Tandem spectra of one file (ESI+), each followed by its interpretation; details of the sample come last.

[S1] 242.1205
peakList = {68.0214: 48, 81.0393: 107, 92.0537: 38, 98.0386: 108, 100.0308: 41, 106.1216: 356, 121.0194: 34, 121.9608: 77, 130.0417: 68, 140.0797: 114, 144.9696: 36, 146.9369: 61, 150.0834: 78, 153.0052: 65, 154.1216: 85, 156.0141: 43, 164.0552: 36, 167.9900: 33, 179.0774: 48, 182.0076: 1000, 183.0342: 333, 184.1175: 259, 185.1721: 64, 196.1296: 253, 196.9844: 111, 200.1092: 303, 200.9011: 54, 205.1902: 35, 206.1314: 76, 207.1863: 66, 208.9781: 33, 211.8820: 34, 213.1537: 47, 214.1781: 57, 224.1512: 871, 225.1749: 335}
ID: Tentative composition C12H20NO2S+. This scan alone may not settle the call. Much of the strong signal is not assigned to this ion. Observed at 13.4 min.

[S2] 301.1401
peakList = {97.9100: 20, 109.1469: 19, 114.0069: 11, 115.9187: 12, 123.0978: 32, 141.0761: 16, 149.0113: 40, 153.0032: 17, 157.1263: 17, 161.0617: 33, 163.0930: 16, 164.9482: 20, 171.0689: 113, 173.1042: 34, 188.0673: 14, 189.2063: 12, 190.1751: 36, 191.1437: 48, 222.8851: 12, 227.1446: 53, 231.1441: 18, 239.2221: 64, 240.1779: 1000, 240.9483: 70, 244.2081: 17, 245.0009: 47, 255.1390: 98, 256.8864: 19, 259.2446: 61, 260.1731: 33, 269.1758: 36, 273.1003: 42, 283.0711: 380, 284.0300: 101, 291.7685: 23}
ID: Ion formula C16H22NaO4+; adduct and structure open. This ion alone may not settle the call. Observed at 13.5 min.

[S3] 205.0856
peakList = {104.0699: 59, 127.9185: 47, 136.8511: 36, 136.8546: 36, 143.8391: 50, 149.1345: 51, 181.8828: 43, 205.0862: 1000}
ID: Tentative composition C12H13O3+. This scan alone may not settle the call. Observed at 13.5 min.

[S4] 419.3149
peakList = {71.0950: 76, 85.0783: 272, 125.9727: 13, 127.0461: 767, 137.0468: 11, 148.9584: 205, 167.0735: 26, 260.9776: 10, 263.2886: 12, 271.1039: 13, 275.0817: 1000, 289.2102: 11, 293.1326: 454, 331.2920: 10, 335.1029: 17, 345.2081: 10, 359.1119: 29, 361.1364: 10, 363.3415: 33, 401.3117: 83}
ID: Tentative composition C26H43O4+. This scan alone may not settle the call. Much of the strong signal is not assigned to this ion. Observed at 13.6 min.

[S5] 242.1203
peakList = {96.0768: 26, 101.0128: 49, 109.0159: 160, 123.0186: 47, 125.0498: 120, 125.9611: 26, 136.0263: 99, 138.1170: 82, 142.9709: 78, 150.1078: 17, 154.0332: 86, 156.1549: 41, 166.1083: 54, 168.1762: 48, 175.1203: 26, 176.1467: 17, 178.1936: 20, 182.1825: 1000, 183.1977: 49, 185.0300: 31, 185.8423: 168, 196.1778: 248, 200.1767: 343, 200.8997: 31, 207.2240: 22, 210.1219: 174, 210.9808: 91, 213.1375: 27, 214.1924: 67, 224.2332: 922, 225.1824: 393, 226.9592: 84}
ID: Tentative composition C12H20NO2S+. This scan alone may not settle the call. Much of the strong signal is not assigned to this ion. Observed at 13.6 min.

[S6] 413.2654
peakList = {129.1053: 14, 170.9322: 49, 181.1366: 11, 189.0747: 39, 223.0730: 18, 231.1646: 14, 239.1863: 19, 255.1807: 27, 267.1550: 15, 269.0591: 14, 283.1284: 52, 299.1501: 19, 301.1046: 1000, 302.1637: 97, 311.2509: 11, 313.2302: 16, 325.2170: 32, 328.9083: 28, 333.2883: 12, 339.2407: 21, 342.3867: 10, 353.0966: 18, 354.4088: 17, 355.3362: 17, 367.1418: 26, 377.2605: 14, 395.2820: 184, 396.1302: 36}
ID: Tentative composition C24H38NaO4+. This ion alone may not settle the call. Observed at 13.7 min.

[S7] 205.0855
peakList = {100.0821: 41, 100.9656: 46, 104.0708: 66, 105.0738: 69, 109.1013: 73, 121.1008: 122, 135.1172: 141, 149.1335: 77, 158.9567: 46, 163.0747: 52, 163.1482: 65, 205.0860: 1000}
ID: Tentative composition C12H13O3+. This scan alone may not settle the call. Observed at 13.8 min.

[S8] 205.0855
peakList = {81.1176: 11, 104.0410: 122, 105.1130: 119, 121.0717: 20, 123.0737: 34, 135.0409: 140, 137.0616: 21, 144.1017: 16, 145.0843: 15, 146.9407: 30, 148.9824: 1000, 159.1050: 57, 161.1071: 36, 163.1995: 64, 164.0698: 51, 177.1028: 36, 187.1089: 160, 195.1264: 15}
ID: Tentative composition C12H13O3+. This scan alone may not settle the call. Much of the strong signal is not assigned to this ion. Observed at 13.8 min.

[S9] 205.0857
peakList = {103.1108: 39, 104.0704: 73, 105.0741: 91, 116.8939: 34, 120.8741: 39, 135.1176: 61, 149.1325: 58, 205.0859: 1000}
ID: Tentative composition C12H13O3+. This scan alone may not settle the call. Observed at 13.9 min.

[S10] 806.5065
peakList = {152.0068: (58, "C3H3N3NaO3+"), 219.1745: (48, "C15H23O+"), 241.1566: (43, "C15H22NaO+"), 370.1740: (228, "C18H25N3NaO4+"), 371.1771: 15, 588.3415: 165, 589.3441: 20, 806.5091: (1000, "C48H69N3NaO6+ (precursor)")}
ID: [M+Na]+ of C48H69N3O6; a weak lead is CC(C)Cc1cc(Cn2c(=O)n(Cc3cc(CC(C)C)c(O)c(C(C)(C)C)c3)c(=O)n(Cc3cc(CC(C)C)c(O)c(C(C)(C)C)c3)c2=O)cc(C(C)(C)C)c1O or something close to it. Class: Benzene and substituted derivatives. Observed at 14.0 min.
Structure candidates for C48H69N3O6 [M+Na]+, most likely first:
- Irganox 3114, CC(C)(C)c1cc(Cn2c(=O)n(Cc3cc(C(C)(C)C)c(O)c(C(C)(C)C)c3)c(=O)n(Cc3cc(C(C)(C)C)c(O)c(C(C)(C)C)c3)c2=O)cc(C(C)(C)C)c1O: 30%
- CC(C)Cc1cc(Cn2c(=O)n(Cc3cc(CC(C)C)c(O)c(C(C)(C)C)c3)c(=O)n(Cc3cc(CC(C)C)c(O)c(C(C)(C)C)c3)c2=O)cc(C(C)(C)C)c1O: 3%
- not listed: 67%

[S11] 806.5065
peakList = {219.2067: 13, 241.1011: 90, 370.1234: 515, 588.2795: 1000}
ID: Tentative composition C48H69N3NaO6+. This scan alone may not settle the call. Observed at 14.0 min.

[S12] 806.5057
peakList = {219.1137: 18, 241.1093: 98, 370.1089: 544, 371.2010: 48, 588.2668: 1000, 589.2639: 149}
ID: Tentative composition C48H69N3NaO6+. This scan alone may not settle the call. Much of the strong signal is not assigned to this ion. Observed at 14.1 min.

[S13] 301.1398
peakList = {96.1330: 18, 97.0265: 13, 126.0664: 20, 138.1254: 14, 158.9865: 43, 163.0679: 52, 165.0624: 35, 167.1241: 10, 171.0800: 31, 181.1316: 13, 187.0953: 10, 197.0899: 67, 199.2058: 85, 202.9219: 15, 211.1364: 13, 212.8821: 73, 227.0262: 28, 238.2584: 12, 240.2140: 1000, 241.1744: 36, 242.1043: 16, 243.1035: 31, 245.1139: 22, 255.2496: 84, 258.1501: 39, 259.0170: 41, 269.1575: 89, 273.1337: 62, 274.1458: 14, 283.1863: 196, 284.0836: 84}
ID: Tentative composition C16H22NaO4+. This scan alone may not settle the call. Observed at 14.2 min.

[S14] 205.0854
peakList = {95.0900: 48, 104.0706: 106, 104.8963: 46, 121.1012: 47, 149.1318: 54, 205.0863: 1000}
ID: Tentative composition C12H13O3+. This scan alone may not settle the call. Observed at 14.2 min.

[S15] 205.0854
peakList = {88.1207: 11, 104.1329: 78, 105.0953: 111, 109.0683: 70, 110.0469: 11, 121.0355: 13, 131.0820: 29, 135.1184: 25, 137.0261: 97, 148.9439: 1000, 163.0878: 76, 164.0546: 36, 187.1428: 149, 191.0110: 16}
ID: Tentative composition C12H13O3+. This scan alone may not settle the call. Much of the strong signal is not assigned to this ion. Observed at 14.2 min.

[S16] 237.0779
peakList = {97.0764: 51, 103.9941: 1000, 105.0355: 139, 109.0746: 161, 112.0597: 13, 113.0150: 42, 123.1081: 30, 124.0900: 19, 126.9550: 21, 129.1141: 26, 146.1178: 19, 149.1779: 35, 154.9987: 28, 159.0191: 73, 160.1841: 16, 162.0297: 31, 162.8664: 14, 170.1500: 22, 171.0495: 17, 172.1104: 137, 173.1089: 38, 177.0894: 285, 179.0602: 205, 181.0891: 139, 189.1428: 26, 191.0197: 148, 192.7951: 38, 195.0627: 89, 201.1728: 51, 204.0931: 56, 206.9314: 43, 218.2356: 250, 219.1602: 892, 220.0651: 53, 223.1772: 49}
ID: Tentative composition C12H14ClN2O+. This scan alone may not settle the call. Much of the strong signal is not assigned to this ion. Observed at 14.2 min.

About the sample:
Species: Homo sapiens
Instrument: LTQ Velos ETD
Sample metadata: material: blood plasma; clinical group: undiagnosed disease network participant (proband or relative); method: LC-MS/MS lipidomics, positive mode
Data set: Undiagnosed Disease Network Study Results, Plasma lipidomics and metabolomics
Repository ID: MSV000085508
